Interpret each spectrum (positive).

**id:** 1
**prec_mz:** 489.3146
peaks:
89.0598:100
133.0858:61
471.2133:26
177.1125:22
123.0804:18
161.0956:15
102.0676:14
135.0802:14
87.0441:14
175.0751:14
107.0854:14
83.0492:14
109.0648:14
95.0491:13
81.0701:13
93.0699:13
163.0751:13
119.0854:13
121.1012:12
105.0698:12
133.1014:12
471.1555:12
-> Tentative composition C29H46O4P+. This spectrum alone may not be enough to confirm it. Observed at 5.5 min.

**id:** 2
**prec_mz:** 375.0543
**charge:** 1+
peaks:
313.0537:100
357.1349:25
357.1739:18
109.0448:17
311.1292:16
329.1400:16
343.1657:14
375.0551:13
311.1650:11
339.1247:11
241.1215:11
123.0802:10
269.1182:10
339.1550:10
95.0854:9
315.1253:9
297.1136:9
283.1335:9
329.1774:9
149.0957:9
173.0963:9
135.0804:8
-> Tentative composition C18H13ClFN2O4+. Observed at 5.5 min.

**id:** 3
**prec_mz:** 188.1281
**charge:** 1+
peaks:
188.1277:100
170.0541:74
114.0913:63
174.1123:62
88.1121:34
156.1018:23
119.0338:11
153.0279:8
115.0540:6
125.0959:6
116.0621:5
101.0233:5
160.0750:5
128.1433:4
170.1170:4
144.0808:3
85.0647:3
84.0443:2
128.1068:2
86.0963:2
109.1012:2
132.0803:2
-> Likely formula C9H17NO3 ([M+H]+, ion C9H18NO3+). Observed at 5.5 min.
Annotated peaks: 88.1121 C5H14N+ | 101.0233 C4H5O3+ (C5H13N lost) | 114.0913 C6H12NO+ (C3H6O2 lost) | 125.0959 C8H13O+ (CH5NO2 lost) | 156.1018 C8H14NO2+ (CH4O lost) | 170.1170 C9H16NO2+ (H2O lost) | 174.1123 C8H16NO3+ (CH2 lost) | 188.1277 C9H18NO3+ (precursor)
Structure candidates for C9H17NO3 [M+H]+, most likely first: methyl 3-(3-methylbutylamino)-3-oxopropanoate, COC(=O)CC(=O)NCCC(C)C: 0.11 | not listed: 0.89

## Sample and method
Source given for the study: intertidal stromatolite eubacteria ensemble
MS platform: Q Exactive
Study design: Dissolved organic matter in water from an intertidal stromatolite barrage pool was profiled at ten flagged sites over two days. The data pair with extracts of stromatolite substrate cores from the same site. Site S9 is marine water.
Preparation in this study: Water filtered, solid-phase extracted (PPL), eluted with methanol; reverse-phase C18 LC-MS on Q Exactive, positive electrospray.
This injection: material: pool water (dissolved organic matter); extract: methanol (100%); method: C18 reverse phase, positive ESI, Q Exactive; setting: stromatolite barrage pool; site: S2
Data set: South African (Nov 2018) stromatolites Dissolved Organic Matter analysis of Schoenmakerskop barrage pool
